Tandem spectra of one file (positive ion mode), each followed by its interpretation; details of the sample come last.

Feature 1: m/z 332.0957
strong (>30%): 149.0596 [C9H9O2+]
medium (5-30%): 105.0336 [C7H5O+] 150.0643 314.0843 [C11H17NNaO8+ (H2O lost)]
weak (<5%): 211.0595 226.0684 228.0839 244.0775 252.0823 272.0715 296.0744 315.0840 332.0935 [C11H19NNaO9+ precursor]
Call: [M+Na]+ of C11H19NO9; probably N-acetylneuraminate, CC(=O)NC1C(O)CC(O)(C(=O)O)OC1C(O)C(O)CO or a near isomer. This scan alone may not settle the call. Confidence 0.75. Retention time: 0.3 min.
Structure candidates for C11H19NO9 [M+Na]+, most likely first: N-acetylneuraminate, CC(=O)NC1C(O)CC(O)(C(=O)O)OC1C(O)C(O)CO, p=0.43; Aceneuramic acid, CC(=O)NC(C(O)CC(=O)C(=O)O)C(O)C(O)C(O)CO, p=0.12; CC(=O)NC(C(O)C(O)CO)C1OC(O)(C(=O)O)CC1O, p=0.05; CC(=O)NC1C(O)CC(O)(C(=O)O)OC(C(O)CO)C1O, p=0.04; CC(=O)NC1C(O)CC(O)(OC=O)OC1C(O)C(O)CO, p=0.04; something else, p=0.32

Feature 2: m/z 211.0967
strong (>30%): 105.0331 [C7H5O+ benzoyl] 149.0597 [C9H9O2+ (C2H6O2 lost)]
medium (5-30%): 77.0385 [C6H5+ phenyl] 95.0477 106.0379
weak (<5%): 150.0636
Call: [M+H]+ of C11H14O4, probably 2-(2-Hydroxyethoxy)ethyl benzoate, O=C(OCCOCCO)c1ccccc1. Confidence 0.75. Retention time: 0.4 min.
Structure candidates for C11H14O4 [M+H]+, most likely first: 2-(2-Hydroxyethoxy)ethyl benzoate, O=C(OCCOCCO)c1ccccc1, p=0.75; something else, p=0.25

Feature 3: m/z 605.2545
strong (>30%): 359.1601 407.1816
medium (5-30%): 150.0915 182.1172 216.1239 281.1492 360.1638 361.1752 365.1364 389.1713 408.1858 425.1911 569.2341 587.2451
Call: C26H41N2O14+; most likely C26H40N2O14 as [M+H]+. No structure assigned. Retention time: 0.6 min.

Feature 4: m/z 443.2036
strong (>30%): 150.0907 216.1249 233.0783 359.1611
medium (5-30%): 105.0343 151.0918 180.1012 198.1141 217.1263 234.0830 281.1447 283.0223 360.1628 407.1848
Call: Ion formula probably C20H31N2O9+. This scan alone may not settle the call. Retention time: 0.7 min.

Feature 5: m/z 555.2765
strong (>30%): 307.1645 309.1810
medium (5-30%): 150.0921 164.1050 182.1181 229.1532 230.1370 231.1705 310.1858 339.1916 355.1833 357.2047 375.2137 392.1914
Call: Losses from the precursor: C6H12O6 to 375.2137, C12H20O10 to 231.1705. No confident formula. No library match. Retention time: 1.2 min.

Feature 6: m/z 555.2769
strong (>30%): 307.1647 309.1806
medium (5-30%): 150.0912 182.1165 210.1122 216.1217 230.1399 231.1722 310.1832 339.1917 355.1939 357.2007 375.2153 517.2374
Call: Losses from the precursor: C12H20O10 to 231.1722. By mass alone: 150.0912 C9H12NO+. No confident formula. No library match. Retention time: 1.2 min.

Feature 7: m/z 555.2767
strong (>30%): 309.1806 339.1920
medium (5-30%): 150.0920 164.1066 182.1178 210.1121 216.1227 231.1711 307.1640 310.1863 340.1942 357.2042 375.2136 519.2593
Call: Losses from the precursor: C6H12O6 to 375.2136, C12H20O10 to 231.1711. By mass alone: 164.1066 C10H14NO+. No confident formula. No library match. Retention time: 1.3 min.

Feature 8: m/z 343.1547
strong (>30%): 105.0339 [C7H5O+] 163.0757 [C10H11O2+]
medium (5-30%): 106.0366 164.0786
weak (<5%): 215.0215 285.0634
Call: [M+H]+ of C20H22O5; best candidate, uncertain: Di(propylene glycol) dibenzoate, CC(COCC(C)OC(=O)c1ccccc1)OC(=O)c1ccccc1. Confidence 0.61. Retention time: 1.7 min.
Structure candidates for C20H22O5 [M+H]+, most likely first: Di(propylene glycol) dibenzoate, CC(COCC(C)OC(=O)c1ccccc1)OC(=O)c1ccccc1, p=0.61; 2-(2-benzoyloxypropoxy)propyl benzoate, CC(COC(=O)c1ccccc1)OCC(C)OC(=O)c1ccccc1, p=0.11; 3-(3-benzoyloxypropoxy)propyl benzoate, O=C(OCCCOCCCOC(=O)c1ccccc1)c1ccccc1, p=0.10; 2-(1-benzoyloxypropan-2-yloxy)propyl benzoate, CC(COC(=O)c1ccccc1)OC(C)COC(=O)c1ccccc1, p=0.09; something else, p=0.09

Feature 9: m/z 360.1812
strong (>30%): 105.0334 [C7H5O+] 163.0750 [C10H11O2+]
medium (5-30%): 106.0350 149.0577 164.0803 181.0472
Call: [M+NH4]+ of C20H22O5; best candidate, uncertain: Di(propylene glycol) dibenzoate, CC(COCC(C)OC(=O)c1ccccc1)OC(=O)c1ccccc1. Likely class: Benzene and substituted derivatives. Confidence 0.63. Retention time: 1.7 min.
Structure candidates for C20H22O5 [M+NH4]+, most likely first: Di(propylene glycol) dibenzoate, CC(COCC(C)OC(=O)c1ccccc1)OC(=O)c1ccccc1, p=0.63; 2-(2-benzoyloxypropoxy)propyl benzoate, CC(COC(=O)c1ccccc1)OCC(C)OC(=O)c1ccccc1, p=0.14; 2-(1-benzoyloxypropan-2-yloxy)propyl benzoate, CC(COC(=O)c1ccccc1)OC(C)COC(=O)c1ccccc1, p=0.06; 3-(3-benzoyloxypropoxy)propyl benzoate, O=C(OCCCOCCCOC(=O)c1ccccc1)c1ccccc1, p=0.04; something else, p=0.13

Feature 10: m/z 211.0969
strong (>30%): 105.0332 [C7H5O+ benzoyl] 149.0591 [C9H9O2+ (C2H6O2 lost)]
medium (5-30%): 77.0390 [C6H5+ phenyl] 95.0499 [C6H7O+]
weak (<5%): 106.0365 150.0658
Call: [M+H]+ of C11H14O4, probably 2-(2-Hydroxyethoxy)ethyl benzoate, O=C(OCCOCCO)c1ccccc1. Likely class: Benzene and substituted derivatives. Confidence 0.75. Retention time: 1.8 min.
Structure candidates for C11H14O4 [M+H]+, most likely first: 2-(2-Hydroxyethoxy)ethyl benzoate, O=C(OCCOCCO)c1ccccc1, p=0.75; something else, p=0.25

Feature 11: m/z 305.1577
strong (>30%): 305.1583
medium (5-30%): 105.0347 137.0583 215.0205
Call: Ion formula probably C12H26NaO7+. Another ion of the same compound would help confirm this. Retention time: 2.1 min.

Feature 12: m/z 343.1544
strong (>30%): 105.0332 [C7H5O+] 163.0750 [C10H11O2+]
medium (5-30%): 106.0349 153.0550 [C8H9O3+] 154.0616 164.0788 185.0814 [C9H13O4+] 215.0237
weak (<5%): 197.0088
Call: [M+H]+ of C20H22O5; best candidate, uncertain: Di(propylene glycol) dibenzoate, CC(COCC(C)OC(=O)c1ccccc1)OC(=O)c1ccccc1. Likely class: Benzene and substituted derivatives. Confidence 0.59. Retention time: 2.2 min.
Structure candidates for C20H22O5 [M+H]+, most likely first: Di(propylene glycol) dibenzoate, CC(COCC(C)OC(=O)c1ccccc1)OC(=O)c1ccccc1, p=0.59; 2-(2-benzoyloxypropoxy)propyl benzoate, CC(COC(=O)c1ccccc1)OCC(C)OC(=O)c1ccccc1, p=0.11; 3-(3-benzoyloxypropoxy)propyl benzoate, O=C(OCCCOCCCOC(=O)c1ccccc1)c1ccccc1, p=0.10; 2-(1-benzoyloxypropan-2-yloxy)propyl benzoate, CC(COC(=O)c1ccccc1)OC(C)COC(=O)c1ccccc1, p=0.09; something else, p=0.11

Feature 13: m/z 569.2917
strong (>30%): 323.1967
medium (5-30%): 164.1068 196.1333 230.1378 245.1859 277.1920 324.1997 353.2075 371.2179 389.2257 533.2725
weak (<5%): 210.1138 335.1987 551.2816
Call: Losses from the precursor: C12H20O10 to 245.1859. By mass alone: 164.1068 C10H14NO+. No confident formula. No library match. Retention time: 2.4 min.

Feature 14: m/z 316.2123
strong (>30%): 105.0335 [C7H5O+] 149.0595 [C9H9O2+]
medium (5-30%): 102.0908 [C5H12NO+] 123.1170 [C9H15+] 150.0626
weak (<5%): 84.0810 106.0370 115.0389 316.2118 [C16H30NO5+ precursor]
Call: C16H30NO5+; most likely C16H29NO5 as [M+H]+. No structure assigned. This scan alone may not settle the call. Confidence 0.73. Retention time: 2.4 min.

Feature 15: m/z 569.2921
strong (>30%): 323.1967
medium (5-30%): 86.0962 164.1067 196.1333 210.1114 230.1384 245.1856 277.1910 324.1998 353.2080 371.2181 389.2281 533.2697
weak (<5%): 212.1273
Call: Losses from the precursor: C6H12O6 to 389.2281, C12H20O10 to 245.1856. By mass alone: 164.1067 C10H14NO+, 86.0962 C5H12N+. No confident formula. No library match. Retention time: 2.4 min.

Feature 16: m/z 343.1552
strong (>30%): 105.0330 [C7H5O+] 163.0748 [C10H11O2+]
medium (5-30%): 106.0354 164.0794 197.0109
weak (<5%): 215.0194
Call: [M+H]+ of C20H22O5; best candidate, uncertain: Di(propylene glycol) dibenzoate, CC(COCC(C)OC(=O)c1ccccc1)OC(=O)c1ccccc1. Likely class: Benzene and substituted derivatives. Confidence 0.61. Retention time: 2.8 min.
Structure candidates for C20H22O5 [M+H]+, most likely first: Di(propylene glycol) dibenzoate, CC(COCC(C)OC(=O)c1ccccc1)OC(=O)c1ccccc1, p=0.61; 2-(2-benzoyloxypropoxy)propyl benzoate, CC(COC(=O)c1ccccc1)OCC(C)OC(=O)c1ccccc1, p=0.11; 3-(3-benzoyloxypropoxy)propyl benzoate, O=C(OCCCOCCCOC(=O)c1ccccc1)c1ccccc1, p=0.10; 2-(1-benzoyloxypropan-2-yloxy)propyl benzoate, CC(COC(=O)c1ccccc1)OC(C)COC(=O)c1ccccc1, p=0.09; something else, p=0.09

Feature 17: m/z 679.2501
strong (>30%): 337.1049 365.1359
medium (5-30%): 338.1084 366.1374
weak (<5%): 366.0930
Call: Tentative formulas, best first: C33H44O13P+ 0.29; C38H40NaO10+ 0.27. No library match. Retention time: 2.9 min.

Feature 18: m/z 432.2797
strong (>30%): 89.0593 [C4H9O2+] 133.0850 [C6H13O3+]
medium (5-30%): 90.0632 134.0875 177.1123 [C8H17O4+] 221.1398 371.2296 415.2564
weak (<5%): 107.0708 [C4H11O3+] 149.0962 231.0569 249.0639
Call: [M+NH4]+ of C18H38O10, probably Nonaethylene glycol, OCCOCCOCCOCCOCCOCCOCCOCCOCCO. Likely class: Organooxygen compounds. Confidence 0.87. Retention time: 3.0 min.
Structure candidates for C18H38O10 [M+NH4]+, most likely first: Nonaethylene glycol, OCCOCCOCCOCCOCCOCCOCCOCCOCCO, p=0.87; something else, p=0.13

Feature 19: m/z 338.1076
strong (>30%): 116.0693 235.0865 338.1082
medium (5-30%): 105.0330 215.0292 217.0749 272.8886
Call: Ion formula probably C18H18NaO5+. The selected precursor is its M+1 isotope peak. Retention time: 3.1 min.

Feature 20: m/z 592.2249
strong (>30%): 126.0209 [C2H8NO3S+] 281.1336 333.2215 [C24H29O+] 335.2356 [C24H31O+] 351.2328 353.2496 [C21H37O2S+] 476.2446 [C23H40O8S+•]
medium (5-30%): 315.2117 337.1033 352.2340 448.2506 [C25H38NO4S+] 460.2486 [C23H40O7S+•] 464.2441 [C25H38NO5S+] 478.2578
Call: Ion formula probably C26H42NO10S2+. Likely class: Steroids and steroid derivatives. Confidence 0.88. Retention time: 3.2 min.

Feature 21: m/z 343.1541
strong (>30%): 105.0332 [C7H5O+] 163.0746 [C10H11O2+]
medium (5-30%): 106.0378 164.0788 181.0486 [C9H9O4+]
weak (<5%): 95.0489 [C6H7O+] 128.1064 149.0621 331.2184
Call: [M+H]+ of C20H22O5; best candidate, uncertain: Di(propylene glycol) dibenzoate, CC(COCC(C)OC(=O)c1ccccc1)OC(=O)c1ccccc1. Confidence 0.60. Retention time: 3.4 min.
Structure candidates for C20H22O5 [M+H]+, most likely first: Di(propylene glycol) dibenzoate, CC(COCC(C)OC(=O)c1ccccc1)OC(=O)c1ccccc1, p=0.60; 2-(2-benzoyloxypropoxy)propyl benzoate, CC(COC(=O)c1ccccc1)OCC(C)OC(=O)c1ccccc1, p=0.11; 3-(3-benzoyloxypropoxy)propyl benzoate, O=C(OCCCOCCCOC(=O)c1ccccc1)c1ccccc1, p=0.10; 2-(1-benzoyloxypropan-2-yloxy)propyl benzoate, CC(COC(=O)c1ccccc1)OC(C)COC(=O)c1ccccc1, p=0.09; something else, p=0.10

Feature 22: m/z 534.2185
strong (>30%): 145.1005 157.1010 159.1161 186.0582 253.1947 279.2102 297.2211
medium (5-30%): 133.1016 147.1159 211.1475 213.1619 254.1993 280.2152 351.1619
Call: By mass alone: 159.1161 C12H15+, 157.1010 C12H13+, 147.1159 C11H15+, 145.1005 C11H13+, 133.1016 C10H13+. No confident formula. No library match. Retention time: 3.5 min.

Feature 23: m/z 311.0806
strong (>30%): 108.0439 [C6H6NO+] 156.0111 [C6H6NO2S+] 156.0765 [C6H10N3O2+]
medium (5-30%): 92.0491 [C6H6N+] 154.0608 [C6H8N3O2+] 155.0684 157.0792 173.0579 218.0225 [C6H8N3O4S+ (C6H7N lost)] 245.1030 [C12H13N4O2+ (H2O2S lost)] 311.0806 [C12H15N4O4S+ precursor]
weak (<5%): 127.0496 141.0526 230.0800
Call: [M+H]+ of C12H14N4O4S, probably Sulfadimethoxine, COc1cc(NS(=O)(=O)c2ccc(N)cc2)nc(OC)n1. Likely class: Benzene and substituted derivatives. Confidence 0.79. Retention time: 3.9 min.
Structure candidates for C12H14N4O4S [M+H]+, most likely first: Sulfadimethoxine, COc1cc(NS(=O)(=O)c2ccc(N)cc2)nc(OC)n1, p=0.79; sulphamoprine, COc1cc(OC)nc(NS(=O)(=O)c2ccc(N)cc2)n1, p=0.09; Sulfadoxine, COc1ncnc(NS(=O)(=O)c2ccc(N)cc2)c1OC, p=0.05; something else, p=0.07

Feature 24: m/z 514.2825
strong (>30%): 126.0216 [C2H8NO3S+] 337.2517 [C24H33O+] 462.2685
medium (5-30%): 145.1010 [C11H13+] 159.1168 [C12H15+] 161.1332 [C12H17+] 199.1483 [C15H19+] 208.0636 [C7H14NO4S+] 213.1644 227.1440 319.2381 415.3204 463.2702 480.2754
Call: Ion formula C26H44NO7S+; adduct and structure open. Likely class: Steroids and steroid derivatives. Confidence 0.97. Retention time: 4.0 min.

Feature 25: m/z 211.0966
strong (>30%): 105.0337 [C7H5O+ benzoyl] 149.0597 [C9H9O2+ (C2H6O2 lost)]
medium (5-30%): 77.0362 95.0486 [C6H7O+] 106.0376
weak (<5%): 150.0620
Call: [M+H]+ of C11H14O4, probably 2-(2-Hydroxyethoxy)ethyl benzoate, O=C(OCCOCCO)c1ccccc1. Likely class: Benzene and substituted derivatives. Confidence 0.75. Retention time: 4.1 min.
Structure candidates for C11H14O4 [M+H]+, most likely first: 2-(2-Hydroxyethoxy)ethyl benzoate, O=C(OCCOCCO)c1ccccc1, p=0.75; something else, p=0.25

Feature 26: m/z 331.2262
strong (>30%): 105.0326 [C7H5O+] 149.0593 [C9H9O2+]
medium (5-30%): 97.0642 [C6H9O+] 109.0647 [C7H9O+] 150.0627
weak (<5%): 106.0370 145.1002 331.2246 [C21H31O3+ precursor]
Call: Ion formula C21H31O3+; adduct and structure open. Likely class: Steroids and steroid derivatives. This scan alone may not settle the call. Confidence 0.98. Retention time: 4.2 min.

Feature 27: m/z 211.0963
strong (>30%): 105.0333 [C7H5O+ benzoyl] 149.0592 [C9H9O2+ (C2H6O2 lost)]
medium (5-30%): 95.0487 [C6H7O+] 106.0375
weak (<5%): 77.0376 [C6H5+ phenyl] 150.0645
Call: [M+H]+ of C11H14O4, probably 2-(2-Hydroxyethoxy)ethyl benzoate, O=C(OCCOCCO)c1ccccc1. Likely class: Benzene and substituted derivatives. Confidence 0.75. Retention time: 4.3 min.
Structure candidates for C11H14O4 [M+H]+, most likely first: 2-(2-Hydroxyethoxy)ethyl benzoate, O=C(OCCOCCO)c1ccccc1, p=0.75; something else, p=0.25

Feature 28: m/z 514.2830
strong (>30%): 335.2371 [C24H31O+] 336.2398 460.2517 [C26H38NO4S+ (3 H2O lost)] 478.2622 [C26H40NO5S+ (2 H2O lost)]
medium (5-30%): 126.0213 [C2H8NO3S+] 199.1490 208.0640 [C7H14NO4S+] 227.1427 [C16H19O+] 253.1583 [C18H21O+] 317.2266 [C24H29+] 353.2473 [C24H33O2+] 355.2634 [C24H35O2+] 461.2549 479.2639
Call: [M+H]+ of C26H43NO7S; best candidate, uncertain: 7-oxo-taurodeoxycholate, CC(CCC(=O)NCCS(=O)(=O)O)C1CCC2C3C(=O)CC4CC(O)CCC4(C)C3CC(O)C12C. Likely class: Steroids and steroid derivatives. Confidence 0.69. Retention time: 4.3 min.
Structure candidates for C26H43NO7S [M+H]+, most likely first: 7-oxo-taurodeoxycholate, CC(CCC(=O)NCCS(=O)(=O)O)C1CCC2C3C(=O)CC4CC(O)CCC4(C)C3CC(O)C12C, p=0.69; something else, p=0.31

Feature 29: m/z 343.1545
strong (>30%): 105.0330 [C7H5O+] 163.0747 [C10H11O2+]
medium (5-30%): 106.0367 164.0775
weak (<5%): 131.0854 [C10H11+] 341.2677
Call: [M+H]+ of C20H22O5; best candidate, uncertain: Di(propylene glycol) dibenzoate, CC(COCC(C)OC(=O)c1ccccc1)OC(=O)c1ccccc1. Likely class: Benzene and substituted derivatives. Confidence 0.61. Retention time: 4.4 min.
Structure candidates for C20H22O5 [M+H]+, most likely first: Di(propylene glycol) dibenzoate, CC(COCC(C)OC(=O)c1ccccc1)OC(=O)c1ccccc1, p=0.61; 2-(2-benzoyloxypropoxy)propyl benzoate, CC(COC(=O)c1ccccc1)OCC(C)OC(=O)c1ccccc1, p=0.11; 3-(3-benzoyloxypropoxy)propyl benzoate, O=C(OCCCOCCCOC(=O)c1ccccc1)c1ccccc1, p=0.10; 2-(1-benzoyloxypropan-2-yloxy)propyl benzoate, CC(COC(=O)c1ccccc1)OC(C)COC(=O)c1ccccc1, p=0.09; something else, p=0.09

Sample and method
Source: Homo sapiens
Mass spectrometer: maXis
Study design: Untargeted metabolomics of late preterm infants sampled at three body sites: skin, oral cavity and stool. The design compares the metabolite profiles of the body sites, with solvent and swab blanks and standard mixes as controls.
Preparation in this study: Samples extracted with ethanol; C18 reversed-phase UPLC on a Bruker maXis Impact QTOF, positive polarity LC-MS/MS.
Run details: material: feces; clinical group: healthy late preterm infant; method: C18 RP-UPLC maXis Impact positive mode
